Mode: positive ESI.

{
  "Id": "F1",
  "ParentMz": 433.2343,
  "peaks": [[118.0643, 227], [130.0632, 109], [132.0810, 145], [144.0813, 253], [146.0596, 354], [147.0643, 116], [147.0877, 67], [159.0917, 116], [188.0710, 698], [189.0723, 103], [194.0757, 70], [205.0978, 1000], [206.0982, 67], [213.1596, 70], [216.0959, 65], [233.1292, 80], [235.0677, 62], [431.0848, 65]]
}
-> C23H33N2O6+; most likely C23H32N2O6 as [M+H]+. No structure assigned. Likely class: Carboxylic acids and derivatives. Observed at 68 s.
Peaks: 235.0677: C11H11N2O4+; 213.1596: C11H21N2O2+; 188.0710: C11H10NO2+; 159.0917: C10H11N2+; 146.0596: C9H8NO+; 144.0813: C10H10N+; 132.0810: C9H10N+; 130.0632: C9H8N+; 118.0643: C8H8N+

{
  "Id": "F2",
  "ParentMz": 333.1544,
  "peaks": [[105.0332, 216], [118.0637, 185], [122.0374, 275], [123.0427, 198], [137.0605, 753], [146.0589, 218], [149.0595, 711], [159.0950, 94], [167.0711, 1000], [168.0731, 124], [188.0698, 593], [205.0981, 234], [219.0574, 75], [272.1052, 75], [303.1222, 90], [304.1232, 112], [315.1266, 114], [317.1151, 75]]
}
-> Best ion formula, uncertain: C15H25O8+. This scan alone may not settle the call. Observed at 133 s.
Peaks: 167.0711: C9H11O3+; 149.0595: C9H9O2+; 137.0605: C8H9O2+; 123.0427: C7H7O2+; 105.0332: C7H5O+

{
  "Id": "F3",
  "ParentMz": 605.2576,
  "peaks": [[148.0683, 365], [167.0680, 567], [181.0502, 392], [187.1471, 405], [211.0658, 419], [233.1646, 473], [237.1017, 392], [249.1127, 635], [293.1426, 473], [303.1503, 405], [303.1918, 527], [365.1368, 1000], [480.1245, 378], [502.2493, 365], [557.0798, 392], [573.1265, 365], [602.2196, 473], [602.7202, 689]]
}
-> Best ion formula, uncertain: C29H42NaO12+. Another ion of the same compound would help confirm this. Observed at 160 s.

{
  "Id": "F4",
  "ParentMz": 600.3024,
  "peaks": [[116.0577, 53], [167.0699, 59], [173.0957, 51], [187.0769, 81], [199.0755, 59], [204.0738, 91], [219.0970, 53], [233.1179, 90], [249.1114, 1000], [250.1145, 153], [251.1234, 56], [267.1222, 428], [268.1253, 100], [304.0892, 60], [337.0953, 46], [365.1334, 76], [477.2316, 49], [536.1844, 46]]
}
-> C29H46NO12+; most likely C29H42O12 as [M+NH4]+. No structure assigned. Observed at 161 s.
Peaks: 477.2316: C22H37O11+; 304.0892: C8H18NO11+; 267.1222: C14H19O5+; 251.1234: C14H19O4+; 249.1114: C14H17O4+; 233.1179: C14H17O3+; 199.0755: C13H11O2+; 173.0957: C12H13O+; 167.0699: C9H11O3+

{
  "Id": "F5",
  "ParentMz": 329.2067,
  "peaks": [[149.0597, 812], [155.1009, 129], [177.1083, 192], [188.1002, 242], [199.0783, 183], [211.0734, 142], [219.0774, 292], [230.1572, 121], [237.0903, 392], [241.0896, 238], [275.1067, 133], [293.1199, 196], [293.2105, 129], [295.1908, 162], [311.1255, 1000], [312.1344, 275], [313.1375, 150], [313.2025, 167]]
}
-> Best ion formula, uncertain: C16H29N2O5+. This scan alone may not settle the call. Some main peaks are unassigned, so the spectrum may be mixed. Observed at 178 s.

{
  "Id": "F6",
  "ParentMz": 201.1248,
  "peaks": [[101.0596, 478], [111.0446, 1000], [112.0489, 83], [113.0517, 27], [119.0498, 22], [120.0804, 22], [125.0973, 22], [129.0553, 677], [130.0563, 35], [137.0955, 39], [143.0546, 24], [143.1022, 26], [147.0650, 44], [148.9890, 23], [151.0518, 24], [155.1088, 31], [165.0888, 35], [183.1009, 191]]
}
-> Best ion formula, uncertain: C9H17N2O3+. Observed at 205 s.
Peaks: 129.0553: C6H9O3+ loss of C3H8N2; 111.0446: C6H7O2+ loss of C3H10N2O; 101.0596: C5H9O2+

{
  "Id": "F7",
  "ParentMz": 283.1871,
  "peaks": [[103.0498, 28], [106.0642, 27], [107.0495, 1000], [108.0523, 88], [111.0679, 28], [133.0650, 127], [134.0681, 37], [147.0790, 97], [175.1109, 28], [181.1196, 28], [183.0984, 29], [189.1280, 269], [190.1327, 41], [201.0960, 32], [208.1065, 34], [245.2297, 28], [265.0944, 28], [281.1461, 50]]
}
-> Best ion formula, uncertain: C16H27O4+. This scan alone may not settle the call. Observed at 219 s.
Peaks: 189.1280: C13H17O+ loss of C3H10O3; 147.0790: C10H11O+; 133.0650: C9H9O+; 107.0495: C7H7O+

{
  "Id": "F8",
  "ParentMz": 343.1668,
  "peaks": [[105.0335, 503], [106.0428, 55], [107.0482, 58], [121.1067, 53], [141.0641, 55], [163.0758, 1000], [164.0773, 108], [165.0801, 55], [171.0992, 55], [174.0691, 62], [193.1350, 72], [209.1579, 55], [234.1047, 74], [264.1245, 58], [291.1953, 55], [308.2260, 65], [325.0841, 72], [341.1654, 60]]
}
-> Best ion formula, uncertain: C19H23N2O4+. Observed at 256 s.
Peaks: 171.0992: C9H15O3+; 163.0758: C10H11O2+; 141.0641: C6H9N2O2+; 107.0482: C7H7O+; 105.0335: C7H5O+

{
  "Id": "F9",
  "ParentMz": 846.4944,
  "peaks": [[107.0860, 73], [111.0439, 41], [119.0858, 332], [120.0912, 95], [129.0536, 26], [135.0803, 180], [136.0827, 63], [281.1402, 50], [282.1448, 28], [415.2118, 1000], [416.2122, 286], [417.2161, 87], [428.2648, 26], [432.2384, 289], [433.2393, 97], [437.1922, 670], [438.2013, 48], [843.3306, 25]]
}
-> [2M+NH4]+ of C27H30N2O2; best candidate, uncertain: Asimadoline, CN(C(=O)C(c1ccccc1)c1ccccc1)C(CN1CCC(O)C1)c1ccccc1. Another ion of the same compound would help confirm this. Observed at 311 s.
Peaks: 438.2013: C29H28NO3+; 281.1402: C16H17N4O+; 135.0803: C9H11O+; 119.0858: C9H11+; 111.0439: C6H7O2+; 107.0860: C8H11+

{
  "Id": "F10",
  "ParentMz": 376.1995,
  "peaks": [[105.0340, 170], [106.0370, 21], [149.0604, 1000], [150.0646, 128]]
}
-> C17H30NO8+; most likely C17H26O8 as [M+NH4]+. No structure assigned. Likely class: Benzene and substituted derivatives. Observed at 325 s.
Possible structures for C17H26O8 [M+NH4]+ (probability): O=C(OCCOCCOCCOCCOCCOO)c1ccccc1 (in silico), p=0.11; not listed, p=0.89
Peaks: 149.0604: C9H9O2+; 105.0340: C7H5O+

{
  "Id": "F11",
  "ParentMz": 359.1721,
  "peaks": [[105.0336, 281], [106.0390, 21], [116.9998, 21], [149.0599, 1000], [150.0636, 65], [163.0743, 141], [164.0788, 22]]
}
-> Best ion formula, uncertain: C17H27O8+. Another ion of the same compound would help confirm this. Observed at 325 s.
Peaks: 163.0743: C10H11O2+; 149.0599: C9H9O2+; 105.0336: C7H5O+

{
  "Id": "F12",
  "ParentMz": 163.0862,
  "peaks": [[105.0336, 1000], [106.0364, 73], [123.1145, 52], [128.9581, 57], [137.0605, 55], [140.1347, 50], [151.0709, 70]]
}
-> Best ion formula, uncertain: C9H11N2O+. This scan alone may not settle the call. Observed at 357 s.
Peaks: 105.0336: C7H5O+ loss of C2H6N2

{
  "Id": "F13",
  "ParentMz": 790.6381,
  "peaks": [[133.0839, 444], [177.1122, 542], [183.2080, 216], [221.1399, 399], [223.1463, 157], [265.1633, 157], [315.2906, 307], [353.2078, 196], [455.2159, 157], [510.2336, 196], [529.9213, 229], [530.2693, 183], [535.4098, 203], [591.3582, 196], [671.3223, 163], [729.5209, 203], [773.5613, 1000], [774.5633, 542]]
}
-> Best ion formula, uncertain: C44H89NO8P+. This scan alone may not settle the call. Observed at 397 s.

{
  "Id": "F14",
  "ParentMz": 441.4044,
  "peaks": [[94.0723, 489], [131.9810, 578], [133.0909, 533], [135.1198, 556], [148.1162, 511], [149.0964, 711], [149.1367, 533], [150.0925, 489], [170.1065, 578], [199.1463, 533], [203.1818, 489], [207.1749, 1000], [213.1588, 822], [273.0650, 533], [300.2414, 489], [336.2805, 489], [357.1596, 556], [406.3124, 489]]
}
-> Best ion formula, uncertain: C31H53O+. This scan alone may not settle the call. Observed at 488 s.

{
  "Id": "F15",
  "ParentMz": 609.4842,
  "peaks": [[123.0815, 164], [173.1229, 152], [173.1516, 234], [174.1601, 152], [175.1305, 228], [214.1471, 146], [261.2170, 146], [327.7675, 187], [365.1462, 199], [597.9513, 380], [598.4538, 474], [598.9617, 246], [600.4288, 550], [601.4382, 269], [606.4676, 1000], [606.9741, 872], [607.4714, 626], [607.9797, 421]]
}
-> Best ion formula, uncertain: C35H65N2O6+. Another ion of the same compound would help confirm this. Some main peaks are unassigned, so the spectrum may be mixed. Observed at 535 s.

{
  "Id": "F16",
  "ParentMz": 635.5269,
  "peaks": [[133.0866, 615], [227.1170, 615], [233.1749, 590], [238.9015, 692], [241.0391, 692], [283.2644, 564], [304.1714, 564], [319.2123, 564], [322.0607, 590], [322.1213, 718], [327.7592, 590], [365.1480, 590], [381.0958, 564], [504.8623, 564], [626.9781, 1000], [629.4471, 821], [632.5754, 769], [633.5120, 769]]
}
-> Best ion formula, uncertain: C39H71O6+. This scan alone may not settle the call. Observed at 545 s.

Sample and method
Species: Homo sapiens
MS platform: maXis
Material: skin swab
Study: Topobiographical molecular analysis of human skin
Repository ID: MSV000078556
